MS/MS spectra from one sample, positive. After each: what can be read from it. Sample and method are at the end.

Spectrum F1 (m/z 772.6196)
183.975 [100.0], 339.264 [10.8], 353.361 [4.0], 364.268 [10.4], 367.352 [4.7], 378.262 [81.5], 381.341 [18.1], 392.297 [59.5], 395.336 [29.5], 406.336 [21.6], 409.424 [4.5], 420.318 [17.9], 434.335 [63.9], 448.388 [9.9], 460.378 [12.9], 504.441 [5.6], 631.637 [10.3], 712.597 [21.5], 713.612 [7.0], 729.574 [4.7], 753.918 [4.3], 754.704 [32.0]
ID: Tentative composition C44H87NO7P+. This scan alone may not settle the call. Retention 64.3 min.

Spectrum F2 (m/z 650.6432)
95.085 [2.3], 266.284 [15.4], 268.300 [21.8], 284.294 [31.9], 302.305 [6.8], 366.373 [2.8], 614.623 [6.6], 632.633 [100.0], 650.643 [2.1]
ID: Tentatively the lipid Cer 42:1;O2 (C42H83NO3, [M+H]+). Confidence 0.67. Retention 64.3 min.
Annotated peaks: 650.643 = C42H84NO3+ (precursor) | 632.633 = C42H82NO2+ loss of H2O | 614.623 = C42H80NO+ loss of 2 H2O | 302.305 = C18H40NO2+ | 284.294 = C18H38NO+ | 268.300 = C18H38N+ | 266.284 = C18H36N+

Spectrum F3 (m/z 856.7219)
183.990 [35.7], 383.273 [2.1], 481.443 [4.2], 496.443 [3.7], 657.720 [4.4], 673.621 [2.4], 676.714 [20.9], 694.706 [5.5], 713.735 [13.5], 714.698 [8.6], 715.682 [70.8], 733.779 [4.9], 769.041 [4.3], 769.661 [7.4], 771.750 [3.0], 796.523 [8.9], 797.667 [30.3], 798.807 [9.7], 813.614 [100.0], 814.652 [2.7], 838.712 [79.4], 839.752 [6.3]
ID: Tentative composition C50H98NO9+. Retention 64.4 min.

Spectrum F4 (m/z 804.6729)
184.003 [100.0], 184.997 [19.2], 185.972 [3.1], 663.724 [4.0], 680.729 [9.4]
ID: Tentative composition C46H93NO7P+. What was isolated is the M+2 isotope of that ion. Retention 64.5 min.

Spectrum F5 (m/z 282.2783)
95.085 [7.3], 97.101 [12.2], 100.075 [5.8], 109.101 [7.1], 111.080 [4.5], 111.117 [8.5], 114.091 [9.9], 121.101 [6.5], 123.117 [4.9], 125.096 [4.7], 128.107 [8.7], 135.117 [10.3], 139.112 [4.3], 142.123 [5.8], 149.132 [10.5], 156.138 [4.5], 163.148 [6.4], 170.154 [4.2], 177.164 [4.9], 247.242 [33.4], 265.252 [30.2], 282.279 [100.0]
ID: Tentatively the lipid FA 18:1 amide (C18H35NO, [M+H]+). Confidence 0.61. Retention 64.6 min.
Annotated peaks: 282.279 = C18H36NO+ (precursor) | 265.252 = C18H33O+ loss of NH3 | 247.242 = C18H31+ loss of H2O + NH3 | 170.154 = C10H20NO+ | 156.138 = C9H18NO+ | 149.132 = C11H17+ | 142.123 = C8H16NO+ | 139.112 = C9H15O+ | 135.117 = C10H15+ | 128.107 = C7H14NO+ | 125.096 = C8H13O+ | 123.117 = C9H15+ | 121.101 = C9H13+ | 114.091 = C6H12NO+ | 111.117 = C8H15+ | 111.080 = C7H11O+ | 109.101 = C8H13+ | 100.075 = C5H10NO+ | 97.101 = C7H13+ | 95.085 = C7H11+

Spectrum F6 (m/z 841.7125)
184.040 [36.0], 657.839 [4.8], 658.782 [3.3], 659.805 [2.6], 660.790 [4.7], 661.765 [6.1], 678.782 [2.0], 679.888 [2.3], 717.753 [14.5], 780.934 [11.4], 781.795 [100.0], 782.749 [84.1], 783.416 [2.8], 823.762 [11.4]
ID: The ion is C49H98N2O6P+. This scan alone may not settle the call. Retention 64.6 min.

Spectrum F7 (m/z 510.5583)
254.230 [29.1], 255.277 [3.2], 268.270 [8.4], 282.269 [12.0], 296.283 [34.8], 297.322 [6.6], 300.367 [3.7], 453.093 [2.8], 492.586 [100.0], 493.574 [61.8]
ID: Tentative composition C34H72NO+. This scan alone may not settle the call. Retention 64.8 min.

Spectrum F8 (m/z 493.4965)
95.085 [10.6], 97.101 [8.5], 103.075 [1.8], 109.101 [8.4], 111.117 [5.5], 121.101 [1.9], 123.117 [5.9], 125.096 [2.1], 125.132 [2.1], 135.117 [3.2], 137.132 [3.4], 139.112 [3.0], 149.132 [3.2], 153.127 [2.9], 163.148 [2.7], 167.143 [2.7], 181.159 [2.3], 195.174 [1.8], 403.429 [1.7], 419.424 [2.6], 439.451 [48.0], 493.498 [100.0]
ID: Tentative composition C33H65O2+. This scan alone may not settle the call. Confidence 0.71. Retention 64.8 min.
Annotated peaks: 493.498 = C33H65O2+ (precursor) | 439.451 = C29H59O2+ loss of C4H6 | 419.424 = C29H55O+ loss of C4H10O | 181.159 = C12H21O+ | 167.143 = C11H19O+ | 163.148 = C12H19+ | 153.127 = C10H17O+ | 149.132 = C11H17+ | 139.112 = C9H15O+ | 137.132 = C10H17+ | 135.117 = C10H15+ | 125.132 = C9H17+ | 125.096 = C8H13O+ | 123.117 = C9H15+ | 121.101 = C9H13+ | 111.117 = C8H15+ | 109.101 = C8H13+ | 97.101 = C7H13+ | 95.085 = C7H11+

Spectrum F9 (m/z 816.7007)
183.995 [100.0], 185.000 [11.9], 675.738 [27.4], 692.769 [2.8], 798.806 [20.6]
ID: Tentative composition C47H96N2O6P+. What was isolated is the M+1 isotope of that ion. Retention 64.8 min.

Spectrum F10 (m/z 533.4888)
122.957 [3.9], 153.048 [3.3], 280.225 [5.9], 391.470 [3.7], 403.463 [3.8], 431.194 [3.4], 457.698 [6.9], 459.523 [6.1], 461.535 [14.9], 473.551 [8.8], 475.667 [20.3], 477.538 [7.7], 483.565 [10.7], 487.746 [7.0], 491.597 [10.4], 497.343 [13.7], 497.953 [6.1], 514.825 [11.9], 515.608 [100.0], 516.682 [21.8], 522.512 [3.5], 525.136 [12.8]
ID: Tentative composition C33H66NaO3+. This ion alone may not settle the call. Retention 64.8 min.

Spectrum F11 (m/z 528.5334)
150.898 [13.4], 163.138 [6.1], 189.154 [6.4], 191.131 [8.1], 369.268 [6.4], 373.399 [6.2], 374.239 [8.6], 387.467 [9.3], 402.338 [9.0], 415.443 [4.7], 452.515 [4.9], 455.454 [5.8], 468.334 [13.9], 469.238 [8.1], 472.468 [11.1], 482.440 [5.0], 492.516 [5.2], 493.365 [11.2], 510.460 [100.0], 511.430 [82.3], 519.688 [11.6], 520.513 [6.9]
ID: Tentative composition C33H70NO3+. This scan alone may not settle the call. Much of the strong signal is not assigned to this ion. Retention 64.8 min.

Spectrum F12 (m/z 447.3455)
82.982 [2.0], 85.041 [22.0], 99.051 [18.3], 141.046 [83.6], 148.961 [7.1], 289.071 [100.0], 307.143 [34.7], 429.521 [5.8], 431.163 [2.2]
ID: Tentative composition C28H47O4+. This scan alone may not settle the call. Much of the strong signal is not assigned to this ion. Retention 64.9 min.

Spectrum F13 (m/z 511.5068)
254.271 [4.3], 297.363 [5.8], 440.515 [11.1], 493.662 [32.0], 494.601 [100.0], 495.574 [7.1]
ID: Reads as inorganic or metal-containing ion. Confidence 0.65. Retention 64.9 min.

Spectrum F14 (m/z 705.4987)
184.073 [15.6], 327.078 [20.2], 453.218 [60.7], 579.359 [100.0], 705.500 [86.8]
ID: Tentative composition C45H70O4P+. This scan alone may not settle the call. Confidence 0.71. Retention 65.0 min.
Annotated peaks: 705.500 = C45H70O4P+ (precursor) | 579.359 = C36H52O4P+ | 453.218 = C27H34O4P+ | 327.078 = C18H16O4P+
Structure candidates for C45H69O4P [M+H]+, most likely first: tris(4-nonylphenyl) phosphate, CCCCCCCCCc1ccc(OP(=O)(Oc2ccc(CCCCCCCCC)cc2)Oc2ccc(CCCCCCCCC)cc2)cc1 (5%) | tris(2-nonylphenyl) phosphate, CCCCCCCCCc1ccccc1OP(=O)(Oc1ccccc1CCCCCCCCC)Oc1ccccc1CCCCCCCCC (5%) | something else (90%)

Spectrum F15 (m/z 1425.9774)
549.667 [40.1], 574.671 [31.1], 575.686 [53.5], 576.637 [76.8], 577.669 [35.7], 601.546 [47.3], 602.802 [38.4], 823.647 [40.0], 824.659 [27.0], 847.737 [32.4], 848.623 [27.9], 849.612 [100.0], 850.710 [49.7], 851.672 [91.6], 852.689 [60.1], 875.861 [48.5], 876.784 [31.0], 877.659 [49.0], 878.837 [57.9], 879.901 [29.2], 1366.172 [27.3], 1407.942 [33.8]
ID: Tentative composition C79H143O17P2+. This ion alone may not settle the call. Much of the strong signal is not assigned to this ion. Retention 65.0 min.

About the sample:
Species: Homo sapiens
Acquired on: LTQ Orbitrap Velos
Material: Calu-3 2B4 cells
Treatment: MERS-CoV delta16 mutant infection
Method: lipidomics, positive mode
Time: 7 hours
Project: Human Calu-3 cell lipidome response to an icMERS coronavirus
